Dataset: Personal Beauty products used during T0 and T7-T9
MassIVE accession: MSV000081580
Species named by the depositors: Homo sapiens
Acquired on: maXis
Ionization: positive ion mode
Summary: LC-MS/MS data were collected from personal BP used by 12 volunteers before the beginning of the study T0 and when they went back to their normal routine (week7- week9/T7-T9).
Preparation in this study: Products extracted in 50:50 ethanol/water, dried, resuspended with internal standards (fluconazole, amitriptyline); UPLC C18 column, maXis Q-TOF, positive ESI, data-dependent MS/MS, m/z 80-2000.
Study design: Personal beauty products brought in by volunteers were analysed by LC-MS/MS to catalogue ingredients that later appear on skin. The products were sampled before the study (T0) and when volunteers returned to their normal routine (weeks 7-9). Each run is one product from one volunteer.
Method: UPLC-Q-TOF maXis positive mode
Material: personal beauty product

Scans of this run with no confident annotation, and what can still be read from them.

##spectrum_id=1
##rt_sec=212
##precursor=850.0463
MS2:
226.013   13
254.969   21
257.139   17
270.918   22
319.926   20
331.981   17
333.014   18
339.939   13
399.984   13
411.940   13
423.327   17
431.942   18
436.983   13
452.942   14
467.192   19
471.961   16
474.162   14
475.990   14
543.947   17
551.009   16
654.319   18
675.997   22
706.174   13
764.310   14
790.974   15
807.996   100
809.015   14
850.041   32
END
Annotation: Mass differences fit C3H6 to 807.996, C3H9N to 790.974. No confident formula. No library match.

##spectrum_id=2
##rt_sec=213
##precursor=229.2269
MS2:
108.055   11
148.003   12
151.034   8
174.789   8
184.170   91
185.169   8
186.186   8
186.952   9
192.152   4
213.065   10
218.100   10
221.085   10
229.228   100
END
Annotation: [M+H]+ of C13H28N2O, probably N-[3-(dimethylamino)propyl]octanamide, CCCCCCCC(=O)NCCCN(C)C. A better scan would help confirm this.
Assigned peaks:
184.170: C11H22NO+
186.186: C11H24NO+
229.228: C13H29N2O+ (precursor)
Candidates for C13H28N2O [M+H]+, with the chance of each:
N-[3-(dimethylamino)propyl]octanamide, CCCCCCCC(=O)NCCCN(C)C: 73%
something else: 27%

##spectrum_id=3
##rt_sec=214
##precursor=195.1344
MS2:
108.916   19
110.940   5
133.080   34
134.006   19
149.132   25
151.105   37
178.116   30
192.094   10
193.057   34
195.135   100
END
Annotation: Ion formula probably C10H20NaO2+. Another ion of the same compound would help confirm this.

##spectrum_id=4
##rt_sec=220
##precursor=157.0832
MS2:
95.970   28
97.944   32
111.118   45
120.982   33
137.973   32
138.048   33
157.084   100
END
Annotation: Ion formula probably C6H14NaO3+. Another ion of the same compound would help confirm this. Some main peaks are unassigned, so the spectrum may be mixed.

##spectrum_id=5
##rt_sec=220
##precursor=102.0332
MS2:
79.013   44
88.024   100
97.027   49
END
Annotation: Ion formula probably C7H4N+. Another ion of the same compound would help confirm this. Some main peaks are unassigned, so the spectrum may be mixed.

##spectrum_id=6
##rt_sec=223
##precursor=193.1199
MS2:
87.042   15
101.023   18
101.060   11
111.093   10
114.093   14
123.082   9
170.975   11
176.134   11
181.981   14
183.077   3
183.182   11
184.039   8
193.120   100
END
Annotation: Ion formula probably C10H18NaO2+. Another ion of the same compound would help confirm this.

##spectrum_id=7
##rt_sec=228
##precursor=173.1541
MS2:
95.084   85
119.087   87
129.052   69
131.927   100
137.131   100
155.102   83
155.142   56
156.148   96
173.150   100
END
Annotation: Likely formula C10H20O2 ([M+H]+, ion C10H21O2+).

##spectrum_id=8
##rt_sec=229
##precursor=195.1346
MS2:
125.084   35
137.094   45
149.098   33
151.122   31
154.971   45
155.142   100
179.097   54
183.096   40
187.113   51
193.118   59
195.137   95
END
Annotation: Ion formula probably C10H20NaO2+. Another ion of the same compound would help confirm this.

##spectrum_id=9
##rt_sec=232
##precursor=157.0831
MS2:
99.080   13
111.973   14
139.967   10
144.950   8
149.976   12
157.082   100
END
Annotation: Ion formula probably C6H14NaO3+. Another ion of the same compound would help confirm this.

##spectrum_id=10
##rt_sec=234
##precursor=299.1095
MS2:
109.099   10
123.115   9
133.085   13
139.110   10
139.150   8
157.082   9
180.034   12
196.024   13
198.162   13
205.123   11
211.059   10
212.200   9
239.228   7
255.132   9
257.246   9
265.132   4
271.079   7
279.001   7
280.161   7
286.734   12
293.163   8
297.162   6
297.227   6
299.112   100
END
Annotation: The ion is C12H20NaO7+. A better scan would help confirm this.

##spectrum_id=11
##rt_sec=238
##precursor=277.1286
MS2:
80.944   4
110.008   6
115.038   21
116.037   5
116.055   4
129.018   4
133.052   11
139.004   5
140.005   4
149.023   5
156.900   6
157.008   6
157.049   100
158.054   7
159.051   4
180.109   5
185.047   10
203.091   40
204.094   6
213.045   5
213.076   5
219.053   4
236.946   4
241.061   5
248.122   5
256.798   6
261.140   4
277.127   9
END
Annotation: Tentatively Triethyl citrate, CCOC(=O)CC(O)(CC(=O)OCC)C(=O)OCC (C12H20O7, [M+H]+). A better scan would help confirm this.
Assigned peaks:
115.038: C5H7O3+
129.018: C5H5O4+
149.023: C8H5O3+
157.049: C7H9O4+
203.091: C9H15O5+
213.076: C10H13O5+
277.127: C12H21O7+ (precursor)
Candidates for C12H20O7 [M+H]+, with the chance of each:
Triethyl citrate, CCOC(=O)CC(O)(CC(=O)OCC)C(=O)OCC: 58%
something else: 42%

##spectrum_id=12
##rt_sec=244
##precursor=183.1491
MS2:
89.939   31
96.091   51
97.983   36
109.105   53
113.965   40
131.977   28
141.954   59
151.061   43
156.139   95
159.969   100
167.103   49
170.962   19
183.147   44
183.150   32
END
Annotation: The ion is C10H19N2O+. A better scan would help confirm this. Some main peaks are unassigned, so the spectrum may be mixed.

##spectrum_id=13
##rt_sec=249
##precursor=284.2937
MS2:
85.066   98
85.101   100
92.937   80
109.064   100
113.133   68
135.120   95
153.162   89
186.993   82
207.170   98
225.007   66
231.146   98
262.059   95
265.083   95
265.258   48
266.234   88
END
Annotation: Ion formula probably C18H38NO+. Some main peaks are unassigned, so the spectrum may be mixed.

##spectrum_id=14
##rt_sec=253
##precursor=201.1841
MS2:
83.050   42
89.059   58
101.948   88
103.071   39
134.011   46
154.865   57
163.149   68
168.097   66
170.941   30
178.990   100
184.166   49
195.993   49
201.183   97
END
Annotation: Ion formula probably C12H25O2+. A better scan would help confirm this.

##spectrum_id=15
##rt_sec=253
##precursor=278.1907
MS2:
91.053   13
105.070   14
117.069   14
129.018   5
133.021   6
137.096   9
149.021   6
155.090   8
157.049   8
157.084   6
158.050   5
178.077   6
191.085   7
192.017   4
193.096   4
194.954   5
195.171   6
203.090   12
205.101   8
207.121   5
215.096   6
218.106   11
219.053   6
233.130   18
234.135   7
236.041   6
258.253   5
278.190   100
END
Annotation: The ion is C20H24N+.

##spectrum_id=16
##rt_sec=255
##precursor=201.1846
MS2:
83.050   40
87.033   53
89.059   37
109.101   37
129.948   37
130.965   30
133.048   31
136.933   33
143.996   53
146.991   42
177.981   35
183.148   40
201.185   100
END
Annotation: Ion formula probably C12H25O2+. A better scan would help confirm this. Some main peaks are unassigned, so the spectrum may be mixed.

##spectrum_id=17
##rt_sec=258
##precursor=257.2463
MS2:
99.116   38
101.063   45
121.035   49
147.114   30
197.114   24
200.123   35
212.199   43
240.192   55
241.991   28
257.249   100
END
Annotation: Ion formula probably C16H33O2+. A better scan would help confirm this.

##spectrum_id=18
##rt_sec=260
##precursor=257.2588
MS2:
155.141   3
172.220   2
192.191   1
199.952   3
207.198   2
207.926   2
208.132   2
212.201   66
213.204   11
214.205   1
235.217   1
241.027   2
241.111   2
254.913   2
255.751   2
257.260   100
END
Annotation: Likely formula C15H32N2O ([M+H]+, ion C15H33N2O+). A better scan would help confirm this.
Assigned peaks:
212.201: C13H26NO+
257.260: C15H33N2O+ (precursor)
Candidates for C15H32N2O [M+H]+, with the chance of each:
N-[3-(dimethylamino)propyl]decanamide, CCCCCCCCCC(=O)NCCCN(C)C: 20%
N-[2-(dimethylamino)ethyl]undecanamide, CCCCCCCCCCC(=O)NCCN(C)C: 6%
something else: 74%

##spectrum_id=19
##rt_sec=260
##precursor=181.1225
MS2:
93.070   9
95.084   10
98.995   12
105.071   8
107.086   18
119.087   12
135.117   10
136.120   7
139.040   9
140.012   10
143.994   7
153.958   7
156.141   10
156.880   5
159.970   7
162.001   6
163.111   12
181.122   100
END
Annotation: Likely formula C11H16O2 ([M+H]+, ion C11H17O2+).
